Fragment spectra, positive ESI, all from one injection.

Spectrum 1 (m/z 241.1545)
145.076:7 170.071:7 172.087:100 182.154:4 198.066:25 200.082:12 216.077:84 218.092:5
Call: Best ion formula, uncertain: C12H21N2O3+. A better scan would help confirm this. Some main peaks are unassigned, so the spectrum may be mixed. Retention time: 9.1 min.

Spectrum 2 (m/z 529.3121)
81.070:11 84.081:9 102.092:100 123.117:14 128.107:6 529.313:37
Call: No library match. Formula candidates: C26H45N2O9+, score 0.49. By mass alone: 128.107 C7H14NO+, 123.117 C9H15+, 102.092 C5H12NO+, 84.081 C5H10N+, 81.070 C6H9+. Retention time: 9.1 min.

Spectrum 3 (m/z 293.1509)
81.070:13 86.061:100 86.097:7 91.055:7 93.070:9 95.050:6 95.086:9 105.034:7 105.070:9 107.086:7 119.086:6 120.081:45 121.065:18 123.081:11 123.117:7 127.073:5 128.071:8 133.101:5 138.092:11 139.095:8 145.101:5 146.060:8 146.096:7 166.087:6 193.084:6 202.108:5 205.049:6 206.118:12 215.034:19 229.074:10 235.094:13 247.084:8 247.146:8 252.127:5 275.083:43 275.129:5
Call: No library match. No formula scored well. By mass alone: 123.081 C8H11O+, 121.065 C8H9O+, 120.081 C8H10N+, 86.061 C4H8NO+, 81.070 C6H9+. Retention time: 9.1 min.

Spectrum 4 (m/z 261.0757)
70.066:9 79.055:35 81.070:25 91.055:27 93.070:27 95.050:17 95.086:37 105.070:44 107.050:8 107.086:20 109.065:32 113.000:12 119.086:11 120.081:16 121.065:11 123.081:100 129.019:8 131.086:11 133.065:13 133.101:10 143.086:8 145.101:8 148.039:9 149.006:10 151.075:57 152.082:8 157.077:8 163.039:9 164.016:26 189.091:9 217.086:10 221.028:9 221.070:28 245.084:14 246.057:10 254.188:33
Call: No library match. Formula candidates: C14H13O5+, score 0.81. Top candidate: [M+H]+ of C14H12O5. Under C14H13O5+: fragments: 105.070 C8H9+, 79.055 C6H7+. Retention time: 9.1 min.

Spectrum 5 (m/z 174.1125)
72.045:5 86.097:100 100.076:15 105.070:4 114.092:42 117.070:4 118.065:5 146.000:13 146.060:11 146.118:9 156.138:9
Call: Fragment formulas: 146.118 C7H16NO2+, 114.092 C6H12NO+, 100.076 C5H10NO+, 86.097 C5H12N+. Likely formula C8H15NO3 ([M+H]+, ion C8H16NO3+). Retention time: 9.2 min.
Candidates for C8H15NO3 [M+H]+, with the chance of each: N-Acetyl-allo-isoleucine, CCC(C)C(NC(C)=O)C(=O)O 7%; N-acetyl-l-leucine, CC(=O)NC(CC(C)C)C(=O)O 5%; something else 88%

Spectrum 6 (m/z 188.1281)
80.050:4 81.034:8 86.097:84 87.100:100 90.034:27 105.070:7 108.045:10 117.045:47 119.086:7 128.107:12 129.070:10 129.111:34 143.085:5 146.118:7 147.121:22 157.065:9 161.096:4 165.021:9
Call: Fragments: 90.034 C6H4N+, 86.097 C5H12N+. Likely formula C9H17NO3 ([M+H]+, ion C9H18NO3+). Some main peaks are unassigned, so the spectrum may be mixed. Retention time: 9.2 min.

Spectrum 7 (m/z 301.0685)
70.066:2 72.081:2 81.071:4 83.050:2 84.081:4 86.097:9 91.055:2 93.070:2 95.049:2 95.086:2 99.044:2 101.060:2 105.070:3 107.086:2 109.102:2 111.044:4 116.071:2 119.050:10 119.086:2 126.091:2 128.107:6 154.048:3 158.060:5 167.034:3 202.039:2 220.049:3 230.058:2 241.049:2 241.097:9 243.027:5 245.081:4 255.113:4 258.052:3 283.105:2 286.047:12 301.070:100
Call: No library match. No formula scored well. Neutral losses: C2H4O2 to 241.049. By mass alone: 111.044 C6H7O2+, 105.070 C8H9+, 86.097 C5H12N+, 84.081 C5H10N+, 81.071 C6H9+. Retention time: 9.2 min.

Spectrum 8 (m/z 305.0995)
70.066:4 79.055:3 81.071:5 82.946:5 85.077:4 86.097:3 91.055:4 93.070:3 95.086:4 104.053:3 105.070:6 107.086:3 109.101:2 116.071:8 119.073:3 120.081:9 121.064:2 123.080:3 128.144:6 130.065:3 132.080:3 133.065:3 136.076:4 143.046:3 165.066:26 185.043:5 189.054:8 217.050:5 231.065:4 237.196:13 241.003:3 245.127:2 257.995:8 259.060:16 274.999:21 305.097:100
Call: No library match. No formula scored well. Neutral losses: C6H10O5 to 143.046. By mass alone: 165.066 C8H9N2O2+, 128.144 C8H18N+, 120.081 C8H10N+, 116.071 C5H10NO2+, 105.070 C8H9+. Retention time: 9.2 min.

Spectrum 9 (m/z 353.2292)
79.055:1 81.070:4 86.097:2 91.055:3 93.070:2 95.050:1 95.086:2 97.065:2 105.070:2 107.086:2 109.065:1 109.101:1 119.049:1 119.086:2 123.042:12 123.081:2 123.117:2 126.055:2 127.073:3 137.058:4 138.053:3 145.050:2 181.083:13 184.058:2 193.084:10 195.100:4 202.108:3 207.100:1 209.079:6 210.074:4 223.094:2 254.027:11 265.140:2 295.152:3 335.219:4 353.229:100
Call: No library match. No formula scored well. Neutral losses: H2O to 335.219. By mass alone: 123.117 C9H15+, 105.070 C8H9+, 95.086 C7H11+, 91.055 C7H7+, 81.070 C6H9+. Retention time: 9.3 min.

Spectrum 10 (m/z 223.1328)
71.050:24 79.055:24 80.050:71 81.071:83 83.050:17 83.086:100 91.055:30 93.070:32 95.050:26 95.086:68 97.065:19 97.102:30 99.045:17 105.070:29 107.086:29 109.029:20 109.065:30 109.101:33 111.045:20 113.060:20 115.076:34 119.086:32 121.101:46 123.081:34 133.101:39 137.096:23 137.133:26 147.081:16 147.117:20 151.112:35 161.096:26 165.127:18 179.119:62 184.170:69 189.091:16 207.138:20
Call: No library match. No formula scored well. Neutral losses: C3H2O3 to 137.133. By mass alone: 133.101 C10H13+, 121.101 C9H13+, 95.086 C7H11+, 83.086 C6H11+, 81.071 C6H9+. Retention time: 9.3 min.

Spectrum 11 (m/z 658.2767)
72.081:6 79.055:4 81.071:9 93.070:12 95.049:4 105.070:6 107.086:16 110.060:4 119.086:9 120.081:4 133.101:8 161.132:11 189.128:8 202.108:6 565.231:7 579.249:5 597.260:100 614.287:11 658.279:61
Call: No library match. Formula candidates: C23H48NO20+, score 0.38. By mass alone: 161.132 C12H17+, 119.086 C9H11+, 107.086 C8H11+, 93.070 C7H9+, 81.071 C6H9+. Retention time: 9.3 min.

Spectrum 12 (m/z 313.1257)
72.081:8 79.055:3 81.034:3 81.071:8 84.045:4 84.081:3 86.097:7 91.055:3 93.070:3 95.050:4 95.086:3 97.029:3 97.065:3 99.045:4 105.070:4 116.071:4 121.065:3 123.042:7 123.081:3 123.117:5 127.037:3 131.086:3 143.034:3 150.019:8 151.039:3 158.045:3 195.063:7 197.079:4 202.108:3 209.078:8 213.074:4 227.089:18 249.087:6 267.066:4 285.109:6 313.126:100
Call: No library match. No formula scored well. By mass alone: 123.117 C9H15+, 99.045 C5H7O2+, 95.050 C6H7O+, 86.097 C5H12N+, 81.071 C6H9+. Retention time: 9.3 min.

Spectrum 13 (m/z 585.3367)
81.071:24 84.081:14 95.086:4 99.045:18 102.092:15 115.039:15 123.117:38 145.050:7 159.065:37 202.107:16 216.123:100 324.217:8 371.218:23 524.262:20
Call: Peaks explained: 371.218 C18H31N2O6+, 216.123 C10H18NO4+, 159.065 C7H11O4+, 123.117 C9H15+, 99.045 C5H7O2+, 81.071 C6H9+. Best ion formula, uncertain: C29H49N2O10+. Retention time: 9.3 min.

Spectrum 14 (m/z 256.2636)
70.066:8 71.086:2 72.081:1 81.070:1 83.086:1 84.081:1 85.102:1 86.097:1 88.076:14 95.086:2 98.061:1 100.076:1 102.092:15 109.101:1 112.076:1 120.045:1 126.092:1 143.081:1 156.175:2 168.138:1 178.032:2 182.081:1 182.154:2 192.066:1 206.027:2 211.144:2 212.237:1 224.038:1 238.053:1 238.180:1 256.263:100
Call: Fragment formulas: 102.092 C5H12NO+, 88.076 C4H10NO+, 70.066 C4H8N+. [M+H]+ of C16H33NO; a weak lead is 4-Dodecylmorpholine, CCCCCCCCCCCCN1CCOCC1 or something close to it. Retention time: 9.4 min.
Candidates, with the chance of each: 4-Dodecylmorpholine, CCCCCCCCCCCCN1CCOCC1 as [M+H]+ 53%; Lauryldiethanolamine, CCCCCCCCCCCCN(CCO)CCO as [M+H-H2O]+ 13%; something else 34%

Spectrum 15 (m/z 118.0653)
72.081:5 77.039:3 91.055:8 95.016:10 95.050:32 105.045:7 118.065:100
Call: Ion formula C8H8N+; adduct and structure open. A better scan would help confirm this. Retention time: 9.4 min.

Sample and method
Organism listed for the study: Streptomyces
Acquired on: Q Exactive
Study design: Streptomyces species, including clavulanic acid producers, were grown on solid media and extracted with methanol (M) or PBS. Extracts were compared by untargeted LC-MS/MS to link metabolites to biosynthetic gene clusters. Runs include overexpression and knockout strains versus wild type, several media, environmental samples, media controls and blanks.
Sample: extract: methanol
Dataset: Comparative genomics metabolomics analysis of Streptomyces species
